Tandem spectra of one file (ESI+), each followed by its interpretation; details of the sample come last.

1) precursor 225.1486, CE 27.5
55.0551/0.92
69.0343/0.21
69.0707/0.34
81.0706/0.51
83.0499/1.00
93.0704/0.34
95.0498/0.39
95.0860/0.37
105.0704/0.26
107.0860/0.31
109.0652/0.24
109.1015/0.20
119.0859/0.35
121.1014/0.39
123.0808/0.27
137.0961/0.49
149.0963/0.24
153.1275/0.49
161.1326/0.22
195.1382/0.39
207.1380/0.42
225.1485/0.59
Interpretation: Likely formula C13H20O3 ([M+H]+, ion C13H21O3+).
Assigned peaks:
  55.0551 C4H7+ (loss of C9H14O3)
  69.0343 C4H5O+ (loss of C9H16O2)
  69.0707 C5H9+ (loss of C8H12O3)
  81.0706 C6H9+ (loss of C7H12O3)
  83.0499 C5H7O+ (loss of C8H14O2)
  93.0704 C7H9+ (loss of C6H12O3)
  95.0498 C6H7O+ (loss of C7H14O2)
  95.0860 C7H11+ (loss of C6H10O3)
  105.0704 C8H9+ (loss of C5H12O3)
  107.0860 C8H11+ (loss of C5H10O3)
  109.0652 C7H9O+ (loss of C6H12O2)
  109.1015 C8H13+ (loss of C5H8O3)
  119.0859 C9H11+ (loss of C4H10O3)
  121.1014 C9H13+ (loss of C4H8O3)
  123.0808 C8H11O+ (loss of C5H10O2)
  137.0961 C9H13O+ (loss of C4H8O2)
  149.0963 C10H13O+ (loss of C3H8O2)
  153.1275 C10H17O+ (loss of C3H4O2)
  161.1326 C12H17+ (loss of CH2O2 + H2O)
  195.1382 C12H19O2+ (loss of CH2O)
  207.1380 C13H19O2+ (loss of H2O)
  225.1485 C13H21O3+ precursor

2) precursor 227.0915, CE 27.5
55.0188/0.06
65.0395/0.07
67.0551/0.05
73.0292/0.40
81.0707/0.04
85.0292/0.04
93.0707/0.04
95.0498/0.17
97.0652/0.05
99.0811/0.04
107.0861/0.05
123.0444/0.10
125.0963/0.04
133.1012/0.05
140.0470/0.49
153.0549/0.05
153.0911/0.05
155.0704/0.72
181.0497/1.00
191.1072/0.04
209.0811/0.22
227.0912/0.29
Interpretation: [M+H]+ of C11H14O5; best candidate, uncertain: COc1cc(C(=O)CCO)cc(OC)c1O. Class: Organooxygen compounds.
Chance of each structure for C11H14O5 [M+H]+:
  COc1cc(C(=O)CCO)cc(OC)c1O, p=67%
  other, p=33%
Assigned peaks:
  55.0188 C3H3O+ (loss of C8H12O4)
  65.0395 C5H5+ (loss of C6H10O5)
  67.0551 C5H7+ (loss of C6H8O5)
  73.0292 C3H5O2+ (loss of C8H10O3)
  81.0707 C6H9+ (loss of C5H6O5)
  95.0498 C6H7O+ (loss of C5H8O4)
  97.0652 C6H9O+ (loss of C5H6O4)
  107.0861 C8H11+ (loss of C3H4O5)
  123.0444 C7H7O2+ (loss of C4H8O3)
  140.0470 C7H8O3+•
  153.0549 C8H9O3+ (loss of C3H6O2)
  153.0911 C9H13O2+ (loss of C2H2O3)
  155.0704 C8H11O3+ (loss of C3H4O2)
  181.0497 C9H9O4+ (loss of C2H6O)
  209.0811 C11H13O4+ (loss of H2O)
  227.0912 C11H15O5+ precursor

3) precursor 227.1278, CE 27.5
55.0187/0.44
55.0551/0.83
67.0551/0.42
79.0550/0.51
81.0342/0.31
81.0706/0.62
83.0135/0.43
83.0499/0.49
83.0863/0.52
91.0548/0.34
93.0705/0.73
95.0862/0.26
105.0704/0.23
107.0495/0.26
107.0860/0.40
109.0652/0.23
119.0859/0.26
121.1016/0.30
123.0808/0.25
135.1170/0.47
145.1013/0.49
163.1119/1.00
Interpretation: Likely formula C12H18O4 ([M+H]+, ion C12H19O4+).
Assigned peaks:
  55.0187 C3H3O+ (loss of C9H16O3)
  55.0551 C4H7+ (loss of C8H12O4)
  67.0551 C5H7+ (loss of C7H12O4)
  79.0550 C6H7+ (loss of C6H12O4)
  81.0342 C5H5O+ (loss of C7H14O3)
  81.0706 C6H9+ (loss of C6H10O4)
  83.0135 C4H3O2+ (loss of C8H16O2)
  83.0499 C5H7O+ (loss of C7H12O3)
  83.0863 C6H11+ (loss of C6H8O4)
  91.0548 C7H7+ (loss of C5H12O4)
  93.0705 C7H9+ (loss of C5H10O4)
  95.0862 C7H11+ (loss of C5H8O4)
  105.0704 C8H9+ (loss of C4H10O4)
  107.0495 C7H7O+ (loss of C5H12O3)
  107.0860 C8H11+ (loss of C4H8O4)
  109.0652 C7H9O+ (loss of C5H10O3)
  119.0859 C9H11+ (loss of C3H8O4)
  121.1016 C9H13+ (loss of C3H6O4)
  123.0808 C8H11O+ (loss of C4H8O3)
  135.1170 C10H15+ (loss of C2H4O4)
  145.1013 C11H13+ (loss of CH6O4)
  163.1119 C11H15O+ (loss of CH2O2 + H2O)

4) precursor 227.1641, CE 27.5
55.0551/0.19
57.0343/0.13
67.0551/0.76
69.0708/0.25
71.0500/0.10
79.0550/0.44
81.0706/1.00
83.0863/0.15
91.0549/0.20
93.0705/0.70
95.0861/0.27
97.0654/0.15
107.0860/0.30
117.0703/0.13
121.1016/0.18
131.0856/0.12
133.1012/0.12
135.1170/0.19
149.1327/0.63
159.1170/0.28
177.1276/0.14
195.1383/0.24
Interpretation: Likely formula C13H22O3 ([M+H]+, ion C13H23O3+). Class: Fatty Acyls.
Assigned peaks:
  55.0551 C4H7+ (loss of C9H16O3)
  57.0343 C3H5O+ (loss of C10H18O2)
  67.0551 C5H7+ (loss of C8H16O3)
  69.0708 C5H9+ (loss of C8H14O3)
  71.0500 C4H7O+ (loss of C9H16O2)
  79.0550 C6H7+ (loss of C7H16O3)
  81.0706 C6H9+ (loss of C7H14O3)
  83.0863 C6H11+ (loss of C7H12O3)
  91.0549 C7H7+ (loss of C6H16O3)
  93.0705 C7H9+ (loss of C6H14O3)
  95.0861 C7H11+ (loss of C6H12O3)
  97.0654 C6H9O+ (loss of C7H14O2)
  107.0860 C8H11+ (loss of C5H12O3)
  117.0703 C9H9+ (loss of C4H14O3)
  121.1016 C9H13+ (loss of C4H10O3)
  131.0856 C10H11+ (loss of C3H12O3)
  133.1012 C10H13+ (loss of C3H10O3)
  135.1170 C10H15+ (loss of C3H8O3)
  149.1327 C11H17+ (loss of C2H6O3)
  159.1170 C12H15+ (loss of CH8O3)
  177.1276 C12H17O+ (loss of CH6O2)
  195.1383 C12H19O2+ (loss of CH4O)

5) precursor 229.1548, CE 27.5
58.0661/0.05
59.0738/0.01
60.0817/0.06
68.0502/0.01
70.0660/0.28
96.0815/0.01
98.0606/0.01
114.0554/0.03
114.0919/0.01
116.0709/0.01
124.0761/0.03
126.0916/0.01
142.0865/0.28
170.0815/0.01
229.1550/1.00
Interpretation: [M]+ of C11H21N2O3, probably Tmap, CC(C(=O)N1CCCC1C(=O)[O-])[N+](C)(C)C. Class: Carboxylic acids and derivatives.
Chance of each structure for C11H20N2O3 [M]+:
  Tmap, CC(C(=O)N1CCCC1C(=O)[O-])[N+](C)(C)C, p=70%
  other, p=30%
Assigned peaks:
  58.0661 C3H8N+ (loss of C8H13NO3)
  60.0817 C3H10N+ protonated trimethylamine
  70.0660 C4H8N+ pyrrolinium (proline/pyrrolidine immonium)
  114.0554 C5H8NO2+ (loss of C6H13NO)
  114.0919 C6H12NO+ (loss of C5H9NO2)
  124.0761 C7H10NO+ (loss of C4H11NO2)
  142.0865 C7H12NO2+ (loss of C4H9NO)
  170.0815 C8H12NO3+ (loss of C3H9N)
  229.1550 C11H21N2O3+ precursor

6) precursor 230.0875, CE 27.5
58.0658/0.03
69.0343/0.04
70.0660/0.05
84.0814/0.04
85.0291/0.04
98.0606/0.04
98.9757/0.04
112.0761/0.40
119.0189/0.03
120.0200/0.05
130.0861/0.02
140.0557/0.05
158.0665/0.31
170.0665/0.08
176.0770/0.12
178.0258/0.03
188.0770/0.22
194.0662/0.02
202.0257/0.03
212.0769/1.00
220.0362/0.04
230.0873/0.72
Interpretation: Losses from the precursor: H2O to 212.0769, C2H2O to 188.0770. No confident formula. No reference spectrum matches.

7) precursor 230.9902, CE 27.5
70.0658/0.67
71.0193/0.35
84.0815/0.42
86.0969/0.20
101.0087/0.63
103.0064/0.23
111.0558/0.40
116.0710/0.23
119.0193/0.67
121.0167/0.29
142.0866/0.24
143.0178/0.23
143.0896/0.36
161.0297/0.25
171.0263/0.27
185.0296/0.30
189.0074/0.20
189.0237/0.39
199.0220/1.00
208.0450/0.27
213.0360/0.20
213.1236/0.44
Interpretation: No confident formula. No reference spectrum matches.

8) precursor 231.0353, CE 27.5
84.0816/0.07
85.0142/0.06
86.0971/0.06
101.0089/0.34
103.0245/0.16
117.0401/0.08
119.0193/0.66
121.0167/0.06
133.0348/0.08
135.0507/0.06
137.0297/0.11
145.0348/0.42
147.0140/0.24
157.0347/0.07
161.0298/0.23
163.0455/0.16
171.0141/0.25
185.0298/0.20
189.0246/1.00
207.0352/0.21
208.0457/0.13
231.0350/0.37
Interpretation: Losses from the precursor: C2H2O to 189.0246, CH2O2 to 185.0298, C2H4O2 to 171.0141, C3H2O3 to 145.0348. No confident formula. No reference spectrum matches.

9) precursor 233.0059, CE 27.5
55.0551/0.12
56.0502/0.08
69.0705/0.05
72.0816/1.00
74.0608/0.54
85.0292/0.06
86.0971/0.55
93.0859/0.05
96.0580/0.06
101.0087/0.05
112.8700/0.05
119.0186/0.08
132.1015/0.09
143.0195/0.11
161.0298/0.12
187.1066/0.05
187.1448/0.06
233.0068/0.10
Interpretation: Small ions: 56.0502 C3H6N+. No confident formula. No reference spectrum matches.

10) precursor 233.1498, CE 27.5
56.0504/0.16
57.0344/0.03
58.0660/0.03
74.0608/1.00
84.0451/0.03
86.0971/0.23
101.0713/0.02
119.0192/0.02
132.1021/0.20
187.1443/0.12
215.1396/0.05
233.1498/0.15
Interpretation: Likely formula C10H20N2O4 ([M+H]+, ion C10H21N2O4+). Class: Carboxylic acids and derivatives.
Chance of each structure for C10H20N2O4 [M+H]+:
  Threonylleucine, CC(C)CC(NC(=O)C(N)C(C)O)C(=O)O, p=30%
  Thr-Ile, CCC(C)C(NC(=O)C(N)C(C)O)C(=O)O, p=10%
  other, p=60%
Assigned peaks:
  56.0504 C3H6N+ (loss of C7H15NO4)
  74.0608 C3H8NO+ (loss of C7H13NO3)
  86.0971 C5H12N+ (loss of C5H9NO4)
  132.1021 C6H14NO2+ (loss of C4H7NO2)
  187.1443 C9H19N2O2+ (loss of CH2O2)
  215.1396 C10H19N2O3+ (loss of H2O)
  233.1498 C10H21N2O4+ precursor

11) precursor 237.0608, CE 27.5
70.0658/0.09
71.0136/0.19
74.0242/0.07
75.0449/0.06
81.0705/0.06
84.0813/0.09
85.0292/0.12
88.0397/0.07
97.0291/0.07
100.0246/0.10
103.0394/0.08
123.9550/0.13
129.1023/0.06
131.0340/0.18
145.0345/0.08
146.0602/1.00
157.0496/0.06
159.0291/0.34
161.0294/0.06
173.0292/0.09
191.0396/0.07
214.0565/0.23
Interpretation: Best ion formula, uncertain: C8H13O8+. Some main peaks are unassigned, so the spectrum may be mixed.

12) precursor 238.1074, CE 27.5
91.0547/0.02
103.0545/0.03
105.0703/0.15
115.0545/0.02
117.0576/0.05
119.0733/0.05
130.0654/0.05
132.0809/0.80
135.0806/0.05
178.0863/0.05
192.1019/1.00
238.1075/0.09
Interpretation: [M+H]+ of C12H15NO4; a weak lead is 2-[(2-methoxyacetyl)amino]-3-phenylpropanoic acid, COCC(=O)NC(Cc1ccccc1)C(=O)O or something close to it. Class: Carboxylic acids and derivatives.
Chance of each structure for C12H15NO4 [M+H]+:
  2-[(2-methoxyacetyl)amino]-3-phenylpropanoic acid, COCC(=O)NC(Cc1ccccc1)C(=O)O, p=34%
  N-lactoyl-phenylalanine, CC(O)C(=O)NC(Cc1ccccc1)C(=O)O, p=5%
  other, p=61%
Assigned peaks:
  105.0703 C8H9+ (loss of C4H7NO4)
  130.0654 C9H8N+ (loss of C3H8O4)
  132.0809 C9H10N+ (loss of C3H6O4)
  135.0806 C9H11O+ (loss of C3H5NO3)
  178.0863 C10H12NO2+ (loss of C2H4O2)
  192.1019 C11H14NO2+ (loss of CH2O2)
  238.1075 C12H16NO4+ precursor

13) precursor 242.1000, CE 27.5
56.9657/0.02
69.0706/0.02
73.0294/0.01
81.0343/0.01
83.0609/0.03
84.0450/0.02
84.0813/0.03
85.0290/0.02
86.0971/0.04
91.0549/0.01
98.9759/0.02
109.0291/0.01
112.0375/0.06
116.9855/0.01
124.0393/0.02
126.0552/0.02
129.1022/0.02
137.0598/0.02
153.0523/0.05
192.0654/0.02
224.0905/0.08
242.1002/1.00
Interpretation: [M+Na]+ of C9H17NO5, probably pantothenic acid, CC(C)(CO)C(O)C(=O)NCCC(=O)O.
Chance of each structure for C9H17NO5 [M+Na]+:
  pantothenic acid, CC(C)(CO)C(O)C(=O)NCCC(=O)O, p=79%
  other, p=21%
Assigned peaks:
  69.0706 C5H9+ (loss of C4H8NNaO5)
  73.0294 C3H5O2+ (loss of C6H12NNaO3)
  81.0343 C5H5O+ (loss of C4H12NNaO4)
  84.0450 C4H6NO+ (loss of C5H11NaO4)
  84.0813 C5H10N+ (loss of C4H7NaO5)
  85.0290 C4H5O2+ (loss of C5H12NNaO3)
  86.0971 C5H12N+ (loss of C4H5NaO5)
  91.0549 C7H7+ (loss of C2H10NNaO5)
  109.0291 C6H5O2+ (loss of C3H12NNaO3)
  112.0375 C3H7NNaO2+ (loss of C6H10O3)
  124.0393 C6H6NO2+ (loss of C3H11NaO3)
  126.0552 C6H8NO2+ (loss of C3H9NaO3)
  137.0598 C8H9O2+ (loss of CH8NNaO3)
  153.0523 C6H10NaO3+ (loss of C3H7NO2)
  224.0905 C9H15NNaO4+ (loss of H2O)
  242.1002 C9H17NNaO5+ precursor

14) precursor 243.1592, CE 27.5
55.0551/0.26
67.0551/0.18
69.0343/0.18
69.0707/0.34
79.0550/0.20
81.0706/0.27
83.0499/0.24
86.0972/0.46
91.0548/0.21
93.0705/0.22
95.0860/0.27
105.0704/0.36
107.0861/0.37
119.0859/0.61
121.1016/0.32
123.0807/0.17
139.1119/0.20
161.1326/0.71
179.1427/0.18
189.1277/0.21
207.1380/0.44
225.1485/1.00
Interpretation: Losses from the precursor: H2O to 225.1485, 2 H2O to 207.1380, 3 H2O to 189.1277, CH2O2 + H2O to 179.1427. Small ions: 139.1119 C9H15O+, 123.0807 C8H11O+, 121.1016 C9H13+, 107.0861 C8H11+, 95.0860 C7H11+, 93.0705 C7H9+, 86.0972 C5H12N+, 83.0499 C5H7O+, 81.0706 C6H9+, 79.0550 C6H7+. No confident formula. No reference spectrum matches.

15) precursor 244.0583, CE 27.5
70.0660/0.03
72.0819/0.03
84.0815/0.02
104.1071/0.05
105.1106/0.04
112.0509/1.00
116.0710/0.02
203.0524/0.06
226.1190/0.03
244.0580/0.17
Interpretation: Best ion formula, uncertain: C8H10N3O6+.
Assigned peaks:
  112.0509 C4H6N3O+ (loss of C4H4O5)
  244.0580 C8H10N3O6+ precursor

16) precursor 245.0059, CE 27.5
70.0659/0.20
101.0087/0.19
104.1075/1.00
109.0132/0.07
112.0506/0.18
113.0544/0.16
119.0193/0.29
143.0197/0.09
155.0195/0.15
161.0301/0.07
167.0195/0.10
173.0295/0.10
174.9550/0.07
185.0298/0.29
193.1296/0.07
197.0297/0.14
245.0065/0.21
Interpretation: Small ions: 112.0506 C4H6N3O+. No confident formula. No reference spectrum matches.

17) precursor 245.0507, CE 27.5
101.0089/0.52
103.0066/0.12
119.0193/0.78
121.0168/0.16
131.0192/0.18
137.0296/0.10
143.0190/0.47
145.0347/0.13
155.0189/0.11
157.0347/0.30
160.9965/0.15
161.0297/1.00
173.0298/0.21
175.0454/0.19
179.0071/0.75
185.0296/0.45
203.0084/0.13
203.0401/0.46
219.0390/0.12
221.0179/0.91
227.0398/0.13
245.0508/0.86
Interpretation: Losses from the precursor: H2O to 227.0398, C2H2O to 203.0401, C2H4O2 to 185.0296. No confident formula. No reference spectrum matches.

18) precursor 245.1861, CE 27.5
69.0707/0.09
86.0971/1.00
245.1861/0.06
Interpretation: [M+H]+ of C12H24N2O3; a weak lead is H-Leu-Ile-OH, CCC(C)C(NC(=O)C(N)CC(C)C)C(=O)O or something close to it.
Chance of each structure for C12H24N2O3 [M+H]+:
  Isoleucylisoleucine, CCC(C)C(N)C(=O)NC(C(=O)O)C(C)CC, p=6%
  Leucylleucine, CC(C)CC(N)C(=O)NC(CC(C)C)C(=O)O, p=5%
  H-Leu-Ile-OH, CCC(C)C(NC(=O)C(N)CC(C)C)C(=O)O, p=5%
  H-Ile-Leu-OH, CCC(C)C(N)C(=O)NC(CC(C)C)C(=O)O, p=4%
  other, p=80%
Assigned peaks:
  69.0707 C5H9+ (loss of C7H16N2O3)
  86.0971 C5H12N+ (loss of C7H13NO3)
  245.1861 C12H25N2O3+ precursor

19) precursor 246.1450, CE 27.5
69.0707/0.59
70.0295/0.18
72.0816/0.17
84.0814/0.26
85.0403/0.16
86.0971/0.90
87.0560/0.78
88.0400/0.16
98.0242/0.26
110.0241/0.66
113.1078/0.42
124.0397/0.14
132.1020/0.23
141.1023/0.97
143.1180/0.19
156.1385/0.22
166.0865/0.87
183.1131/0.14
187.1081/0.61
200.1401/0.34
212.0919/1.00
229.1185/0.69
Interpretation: Likely formula C10H19N3O4 ([M+H]+, ion C10H20N3O4+). Class: Carboxylic acids and derivatives.
Chance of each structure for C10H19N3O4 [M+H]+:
  Asparaginyl-Isoleucine, CCC(C)C(NC(=O)C(N)CC(N)=O)C(=O)O, p=18%
  Asn-Leu, CC(C)CC(NC(=O)C(N)CC(N)=O)C(=O)O, p=4%
  other, p=78%
Assigned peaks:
  69.0707 C5H9+ (loss of C5H11N3O4)
  70.0295 C3H4NO+ (loss of C7H16N2O3)
  72.0816 C4H10N+ (loss of C6H10N2O4)
  84.0814 C5H10N+ (loss of C5H10N2O4)
  85.0403 C3H5N2O+ (loss of C7H15NO3)
  86.0971 C5H12N+ (loss of C5H8N2O4)
  87.0560 C3H7N2O+ (loss of C7H13NO3)
  88.0400 C3H6NO2+ (loss of C7H14N2O2)
  98.0242 C4H4NO2+ (loss of C6H16N2O2)
  110.0241 C5H4NO2+ (loss of C5H16N2O2)
  113.1078 C6H13N2+ (loss of C4H7NO4)
  124.0397 C6H6NO2+ (loss of C4H14N2O2)
  132.1020 C6H14NO2+ (loss of C4H6N2O2)
  141.1023 C7H13N2O+ (loss of C3H7NO3)
  143.1180 C7H15N2O+ (loss of C3H5NO3)
  156.1385 C9H18NO+ (loss of CH2N2O3)
  166.0865 C9H12NO2+ (loss of CH8N2O2)
  183.1131 C9H15N2O2+ (loss of CH5NO2)
  187.1081 C8H15N2O3+ (loss of C2H5NO)
  200.1401 C9H18N3O2+ (loss of CH2O2)
  229.1185 C10H17N2O4+ (loss of NH3)

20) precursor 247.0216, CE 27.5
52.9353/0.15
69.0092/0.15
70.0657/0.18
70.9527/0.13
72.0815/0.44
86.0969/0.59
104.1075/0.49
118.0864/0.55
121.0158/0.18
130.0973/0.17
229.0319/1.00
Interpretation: Small ions: 70.0657 C4H8N+. No confident formula. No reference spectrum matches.

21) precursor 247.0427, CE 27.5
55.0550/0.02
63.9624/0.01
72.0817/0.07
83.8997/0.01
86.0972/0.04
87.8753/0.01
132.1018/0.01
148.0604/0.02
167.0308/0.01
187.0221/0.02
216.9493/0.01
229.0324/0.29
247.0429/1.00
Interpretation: Losses from the precursor: H2O to 229.0324. No confident formula. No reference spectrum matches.

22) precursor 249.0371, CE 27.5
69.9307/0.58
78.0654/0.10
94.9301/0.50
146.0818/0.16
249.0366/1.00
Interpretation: Likely inorganic or metal-containing ion.

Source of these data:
Study organism: Canna indica
Acquired on: Q Exactive
Data set: Reference metabolome of Canna indica, several tissues, redundant spectra removed
